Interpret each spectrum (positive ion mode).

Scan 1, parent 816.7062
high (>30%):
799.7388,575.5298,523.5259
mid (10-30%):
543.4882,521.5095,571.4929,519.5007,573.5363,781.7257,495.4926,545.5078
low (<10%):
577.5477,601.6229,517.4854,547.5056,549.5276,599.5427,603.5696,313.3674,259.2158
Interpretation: Ion formula probably C51H94NO6+. Retention time: 1587 s.

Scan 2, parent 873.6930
high (>30%):
595.5318 [C37H71O5+],593.5275,619.5172,617.5292
mid (10-30%):
621.5240,596.5144
low (<10%):
573.5496,591.5407,597.5344,645.6166,618.5236,594.5033,620.5145,569.5729,623.5587,571.5424
Interpretation: Ion C55H94NaO6+, likely [M+Na]+ of C55H94O6; structure open. This scan alone may not settle the call. Retention time: 1589 s.

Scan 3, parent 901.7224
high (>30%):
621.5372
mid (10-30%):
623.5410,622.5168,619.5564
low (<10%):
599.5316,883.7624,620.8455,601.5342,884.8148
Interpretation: Ion formula probably C57H98NaO6+. Retention time: 1611 s.

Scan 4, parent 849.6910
high (>30%):
849.6937 [C53H94NaO6+ (precursor)]
mid (10-30%):
569.4536,547.4722 [C35H63O4+],621.4849 [C39H66NaO4+]
low (<10%):
599.5036 [C39H67O4+],595.4679 [C37H64NaO4+],573.4884 [C37H65O4+],263.2367 [C18H31O+],95.0853 [C7H11+],303.2293 [C18H32NaO2+],109.1013 [C8H13+],567.4387,211.2058 [C14H27O+],123.1169 [C9H15+],571.4690,549.4830,121.1011,601.5165
Interpretation: Ion formula probably C53H94NaO6+. Retention time: 1605 s.

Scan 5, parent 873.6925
high (>30%):
617.5209,593.5264,597.5399 [C44H69+],595.5401 [C39H72NaO2+],569.5063,645.5648
mid (10-30%):
623.5593,619.5079,591.4940 [C35H68NaO5+],618.4996,571.6331,594.5159
low (<10%):
598.5051,596.6555,646.5560,575.5765 [C39H75O2+],570.4960,621.5742,547.4976,573.5410
Interpretation: Ion formula probably C55H94NaO6+. This scan alone may not settle the call. Retention time: 1597 s.

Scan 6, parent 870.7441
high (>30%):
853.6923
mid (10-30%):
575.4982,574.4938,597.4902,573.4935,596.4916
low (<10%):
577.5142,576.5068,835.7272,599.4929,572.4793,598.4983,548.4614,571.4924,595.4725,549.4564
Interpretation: Ion formula probably C55H98NO6+. What was isolated is the M+2 isotope of that ion. Retention time: 1591 s.

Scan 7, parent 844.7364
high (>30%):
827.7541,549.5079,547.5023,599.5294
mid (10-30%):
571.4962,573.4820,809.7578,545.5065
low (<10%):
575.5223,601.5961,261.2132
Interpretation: Composition C53H98NO6+; not identified further. This scan alone may not settle the call. Much of the strong signal is not assigned to this ion. Retention time: 1611 s.

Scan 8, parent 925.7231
high (>30%):
645.4836 [C41H66NaO4+],621.4781
mid (10-30%):
646.4731,622.4705 [C42H63NaO2+•],647.4796
low (<10%):
599.4554,669.5660,595.4714,623.4839,643.5135,671.6102,619.5527,648.6461
Interpretation: Ion C59H98NaO6+, likely [M+Na]+ of C59H98O6; structure open. This scan alone may not settle the call. Retention time: 1602 s.

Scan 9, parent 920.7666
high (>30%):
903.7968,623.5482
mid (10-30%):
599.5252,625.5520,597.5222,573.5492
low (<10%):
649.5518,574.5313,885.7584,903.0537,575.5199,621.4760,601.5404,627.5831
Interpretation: Composition C59H102NO6+; not identified further. This scan alone may not settle the call. Much of the strong signal is not assigned to this ion. Retention time: 1595 s.

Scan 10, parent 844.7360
high (>30%):
573.5323,827.7568,547.4965 [C35H65NO3+•]
mid (10-30%):
545.4992,601.5661
low (<10%):
809.7551,599.5460,575.5635,311.2813
Interpretation: Ion formula probably C53H98NO6+. This scan alone may not settle the call. Retention time: 1601 s.

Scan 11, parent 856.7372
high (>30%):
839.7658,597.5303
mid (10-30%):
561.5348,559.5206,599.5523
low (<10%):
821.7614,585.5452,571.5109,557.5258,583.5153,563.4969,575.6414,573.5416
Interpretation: Ion formula probably C54H98NO6+. Retention time: 1598 s.

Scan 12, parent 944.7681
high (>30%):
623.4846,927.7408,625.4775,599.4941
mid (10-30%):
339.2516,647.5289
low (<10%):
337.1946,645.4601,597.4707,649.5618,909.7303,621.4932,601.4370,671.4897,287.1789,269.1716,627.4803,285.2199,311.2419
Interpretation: Composition C61H102NO6+; not identified further. Retention time: 1597 s.

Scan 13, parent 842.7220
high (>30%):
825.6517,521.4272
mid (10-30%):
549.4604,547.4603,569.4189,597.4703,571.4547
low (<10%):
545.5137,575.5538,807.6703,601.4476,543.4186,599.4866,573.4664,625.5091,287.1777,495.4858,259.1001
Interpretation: Ion formula probably C53H96NO6+. Much of the strong signal is not assigned to this ion. Retention time: 1591 s.

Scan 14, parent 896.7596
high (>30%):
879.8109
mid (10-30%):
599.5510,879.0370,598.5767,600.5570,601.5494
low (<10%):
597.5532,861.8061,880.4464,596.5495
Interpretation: Ion formula probably C57H100NO6+. What was isolated is the M+2 isotope of that ion. Retention time: 1584 s.

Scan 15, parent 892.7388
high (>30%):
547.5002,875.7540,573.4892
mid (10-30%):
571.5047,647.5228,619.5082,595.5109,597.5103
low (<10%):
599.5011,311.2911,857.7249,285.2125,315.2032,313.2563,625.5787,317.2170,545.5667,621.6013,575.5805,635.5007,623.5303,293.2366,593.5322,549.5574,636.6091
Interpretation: Ion formula probably C57H98NO6+. Retention time: 1586 s.

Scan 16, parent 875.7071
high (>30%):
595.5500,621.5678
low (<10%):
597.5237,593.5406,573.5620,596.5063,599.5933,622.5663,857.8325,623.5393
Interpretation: Composition C55H96NaO6+; not identified further. This scan alone may not settle the call. Retention time: 1608 s.

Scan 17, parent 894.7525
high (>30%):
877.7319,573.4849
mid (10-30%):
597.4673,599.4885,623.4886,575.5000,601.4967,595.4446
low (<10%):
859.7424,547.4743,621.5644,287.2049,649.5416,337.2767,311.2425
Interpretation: Composition C57H100NO6+; not identified further. This scan alone may not settle the call. Retention time: 1599 s.

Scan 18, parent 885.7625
high (>30%):
868.7366 [C55H98NO6+ (NH3 lost)]
mid (10-30%):
587.4823,867.8249,602.5253 [C39H70O4+•],590.5950,586.4314 [C35H58N2O5+•],599.6378,588.3798,605.5834,853.8333,600.5753,629.6179 [C38H81N2O4+],564.5573,850.7109,765.6933 [C48H93O6+ (C7H8N2 lost)]
low (<10%):
573.3907,337.2612,643.5818,603.4788,631.3231,585.4454,563.5260,549.6301,589.5037,562.6025,567.4041,591.7286,597.4979 [C38H65N2O3+]
Interpretation: Ion formula probably C55H101N2O6+. Another ion of the same compound would help confirm this. Retention time: 1606 s.

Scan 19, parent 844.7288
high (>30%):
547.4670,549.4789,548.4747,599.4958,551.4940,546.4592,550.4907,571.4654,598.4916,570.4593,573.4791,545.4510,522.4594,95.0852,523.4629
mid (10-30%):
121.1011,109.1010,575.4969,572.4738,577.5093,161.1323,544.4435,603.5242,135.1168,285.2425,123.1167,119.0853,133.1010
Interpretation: Composition C53H96NO6+; not identified further. What was isolated is the M+2 isotope of that ion. Retention time: 1589 s.

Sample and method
Organism: Homo sapiens
Instrument: LTQ Velos ETD
Study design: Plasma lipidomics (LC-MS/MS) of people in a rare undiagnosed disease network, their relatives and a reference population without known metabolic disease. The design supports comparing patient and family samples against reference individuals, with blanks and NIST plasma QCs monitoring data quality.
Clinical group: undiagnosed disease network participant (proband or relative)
Method: LC-MS/MS lipidomics positive mode
Material: blood plasma
Project: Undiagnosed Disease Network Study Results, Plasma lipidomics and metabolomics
